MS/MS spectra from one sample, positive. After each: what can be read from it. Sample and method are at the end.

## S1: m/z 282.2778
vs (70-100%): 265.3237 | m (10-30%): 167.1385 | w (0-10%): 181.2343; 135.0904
The ion is C18H36NO+. Much of the strong signal is not assigned to this ion. Retention 14.8 min.

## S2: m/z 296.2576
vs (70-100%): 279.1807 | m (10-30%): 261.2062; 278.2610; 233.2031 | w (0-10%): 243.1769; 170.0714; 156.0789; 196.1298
The ion is C18H34NO2+. This scan alone may not settle the call. Much of the strong signal is not assigned to this ion. Retention 13.8 min.

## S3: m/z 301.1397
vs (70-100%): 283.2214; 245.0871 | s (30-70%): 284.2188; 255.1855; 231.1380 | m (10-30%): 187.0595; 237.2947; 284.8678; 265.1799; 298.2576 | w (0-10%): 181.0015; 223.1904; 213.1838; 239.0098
Best ion formula, uncertain: C16H22NaO4+. This scan alone may not settle the call. Retention 13.3 min.

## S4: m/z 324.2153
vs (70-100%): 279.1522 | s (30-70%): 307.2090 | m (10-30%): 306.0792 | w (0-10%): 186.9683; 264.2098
Best ion formula, uncertain: C18H30NO4+. Much of the strong signal is not assigned to this ion. Retention 13.1 min.

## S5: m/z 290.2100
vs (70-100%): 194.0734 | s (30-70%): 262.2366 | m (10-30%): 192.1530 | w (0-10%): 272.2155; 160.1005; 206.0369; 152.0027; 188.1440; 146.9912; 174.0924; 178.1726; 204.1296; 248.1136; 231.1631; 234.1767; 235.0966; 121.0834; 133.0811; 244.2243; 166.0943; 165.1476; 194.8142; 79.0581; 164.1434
The ion is C18H28NO2+. This scan alone may not settle the call. Much of the strong signal is not assigned to this ion. Retention 14.1 min.

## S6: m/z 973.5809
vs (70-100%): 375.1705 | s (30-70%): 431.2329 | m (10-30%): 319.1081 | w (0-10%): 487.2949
Best ion formula, uncertain: C58H87O8P2+. Estimated probability 0.83. Retention 14.5 min.
Peaks:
- 319.1081: C17H20O4P+
Chance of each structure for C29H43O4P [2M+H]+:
- CC(C)(C)c1cc2c(c(C(C)(C)C)c1)OP(=O)(O)Oc1c(cc(C(C)(C)C)cc1C(C)(C)C)C2 0.30
- something else 0.70

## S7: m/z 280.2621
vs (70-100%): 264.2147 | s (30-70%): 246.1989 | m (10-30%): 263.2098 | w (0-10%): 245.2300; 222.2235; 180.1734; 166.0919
The ion is C18H34NO+. This scan alone may not settle the call. Much of the strong signal is not assigned to this ion. Retention 12.7 min.

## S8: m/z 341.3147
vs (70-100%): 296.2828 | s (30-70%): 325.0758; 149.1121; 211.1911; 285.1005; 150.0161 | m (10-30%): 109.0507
A weak lead: NAE 18:2, C20H37NO2, [M+NH4]+. Retention 15.2 min.

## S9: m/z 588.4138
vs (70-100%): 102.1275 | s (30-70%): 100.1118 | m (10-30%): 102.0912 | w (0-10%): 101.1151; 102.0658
By mass alone: 102.1275 C6H16N+, 102.0912 C5H12NO+, 100.1118 C6H14N+. Candidate ion formulas, none certain: C37H54N3O3+ (78% of fragment height). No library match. Retention 15.4 min.

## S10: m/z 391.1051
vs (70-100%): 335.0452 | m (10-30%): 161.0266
Candidate ion formulas, none certain: C17H19N4O5S+ (86% of fragment height). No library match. Retention 15.3 min.

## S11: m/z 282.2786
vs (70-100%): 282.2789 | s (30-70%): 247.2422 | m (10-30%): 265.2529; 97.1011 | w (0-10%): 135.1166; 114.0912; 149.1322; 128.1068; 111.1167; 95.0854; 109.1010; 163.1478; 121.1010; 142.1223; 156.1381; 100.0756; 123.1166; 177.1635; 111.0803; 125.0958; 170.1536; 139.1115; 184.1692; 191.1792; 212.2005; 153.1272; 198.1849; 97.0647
A weak lead: FA 18:1 amide, C18H35NO, [M+H]+. Estimated probability 0.53. Retention 13.8 min.
Peaks:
- 95.0854: C7H11+ (C11H25NO lost)
- 97.0647: C6H9O+ (C12H27N lost)
- 97.1011: C7H13+ (C11H23NO lost)
- 100.0756: C5H10NO+ (C13H26 lost)
- 109.1010: C8H13+ (C10H23NO lost)
- 111.0803: C7H11O+ (C11H25N lost)
- 111.1167: C8H15+ (C10H21NO lost)
- 114.0912: C6H12NO+ (C12H24 lost)
- 121.1010: C9H13+ (C9H23NO lost)
- 123.1166: C9H15+ (C9H21NO lost)
- 125.0958: C8H13O+ (C10H23N lost)
- 128.1068: C7H14NO+ (C11H22 lost)
- 135.1166: C10H15+ (C8H21NO lost)
- 139.1115: C9H15O+ (C9H21N lost)
- 142.1223: C8H16NO+ (C10H20 lost)
- 149.1322: C11H17+ (C7H19NO lost)
- 153.1272: C10H17O+ (C8H19N lost)
- 156.1381: C9H18NO+ (C9H18 lost)
- 170.1536: C10H20NO+ (C8H16 lost)
- 184.1692: C11H22NO+ (C7H14 lost)
- 198.1849: C12H24NO+ (C6H12 lost)
- 212.2005: C13H26NO+ (C5H10 lost)
- 247.2422: C18H31+ (H2O + NH3 lost)
- 265.2529: C18H33O+ (NH3 lost)
- 282.2789: precursor

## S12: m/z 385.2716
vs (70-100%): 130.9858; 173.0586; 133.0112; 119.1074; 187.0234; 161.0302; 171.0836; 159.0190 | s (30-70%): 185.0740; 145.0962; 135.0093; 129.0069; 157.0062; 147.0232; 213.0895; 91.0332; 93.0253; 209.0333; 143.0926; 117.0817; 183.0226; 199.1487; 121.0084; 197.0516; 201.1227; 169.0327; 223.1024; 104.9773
Best ion formula, uncertain: C25H37O3+. Much of the strong signal is not assigned to this ion. Retention 15.2 min.

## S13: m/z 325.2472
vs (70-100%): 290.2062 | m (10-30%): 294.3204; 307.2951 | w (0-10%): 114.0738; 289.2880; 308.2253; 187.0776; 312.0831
Best ion formula, uncertain: C18H33N2O3+. Retention 14.2 min.

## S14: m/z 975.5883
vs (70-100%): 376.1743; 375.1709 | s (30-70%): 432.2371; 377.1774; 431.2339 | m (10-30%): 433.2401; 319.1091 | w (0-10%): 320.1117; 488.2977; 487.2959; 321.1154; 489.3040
Best ion formula, uncertain: C58H87O8P2+. The selected precursor is its M+2 isotope peak. Estimated probability 0.70. Retention 14.8 min.

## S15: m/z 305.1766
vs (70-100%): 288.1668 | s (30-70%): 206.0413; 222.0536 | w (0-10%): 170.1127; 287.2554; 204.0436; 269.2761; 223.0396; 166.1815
The ion is C18H26ClN2+. This scan alone may not settle the call. Much of the strong signal is not assigned to this ion. Retention 13.7 min.

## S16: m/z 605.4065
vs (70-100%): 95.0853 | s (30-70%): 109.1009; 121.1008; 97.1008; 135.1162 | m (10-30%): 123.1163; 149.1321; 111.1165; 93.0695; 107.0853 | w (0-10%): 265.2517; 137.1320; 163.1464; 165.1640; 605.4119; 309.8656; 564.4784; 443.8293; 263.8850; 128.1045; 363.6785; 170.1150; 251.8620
By mass alone: 165.1640 C12H21+, 149.1321 C11H17+, 137.1320 C10H17+, 135.1162 C10H15+, 123.1163 C9H15+, 121.1008 C9H13+, 111.1165 C8H15+, 109.1009 C8H13+, 107.0853 C8H11+, 97.1008 C7H13+, 95.0853 C7H11+, 93.0695 C7H9+. Candidate ion formulas, none certain: C32H61O8S+ (81% of fragment height). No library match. Retention 14.0 min.

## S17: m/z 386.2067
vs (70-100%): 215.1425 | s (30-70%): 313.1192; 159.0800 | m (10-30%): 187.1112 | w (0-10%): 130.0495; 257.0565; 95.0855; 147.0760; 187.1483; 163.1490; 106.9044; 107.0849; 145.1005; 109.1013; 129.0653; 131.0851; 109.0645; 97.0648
Candidate ion formulas, none certain: C19H33NO5P+ (88% of fragment height). If right, neutral C19H32NO5P, [M+H]+. If C19H33NO5P+: assigned ions: 313.1192 C15H22O5P+, 257.0565 C11H14O5P+, 215.1425 C15H19O+, 187.1112 C13H15O+, 159.0800 C11H11O+. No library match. Retention 12.9 min.

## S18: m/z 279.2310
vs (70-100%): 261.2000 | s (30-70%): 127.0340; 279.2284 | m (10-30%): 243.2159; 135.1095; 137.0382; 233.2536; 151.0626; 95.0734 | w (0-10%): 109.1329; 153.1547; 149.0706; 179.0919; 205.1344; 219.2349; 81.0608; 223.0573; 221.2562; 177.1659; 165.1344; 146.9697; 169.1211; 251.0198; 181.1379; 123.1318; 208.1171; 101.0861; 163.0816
The ion is C18H31O2+. This scan alone may not settle the call. Much of the strong signal is not assigned to this ion. Retention 14.3 min.

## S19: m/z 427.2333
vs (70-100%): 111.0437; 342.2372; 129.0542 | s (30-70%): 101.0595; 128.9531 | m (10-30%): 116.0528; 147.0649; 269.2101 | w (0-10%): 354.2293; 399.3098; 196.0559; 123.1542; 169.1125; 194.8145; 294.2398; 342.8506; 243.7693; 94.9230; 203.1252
By mass alone: 129.0542 C6H9O3+, 111.0437 C6H7O2+, 101.0595 C5H9O2+. No formula scored well. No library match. Retention 12.8 min.

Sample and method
Organism: Mus musculus
Instrument: LTQ Orbitrap Velos
Sample: method: LC-MS/MS lipidomics, positive mode, C18 150 mm; treatment: wild-type West Nile virus; extract: MPLEx chloroform/methanol, lipid phase; time: 6 days; strain: C57BL/6J; material: brain cortex
Project: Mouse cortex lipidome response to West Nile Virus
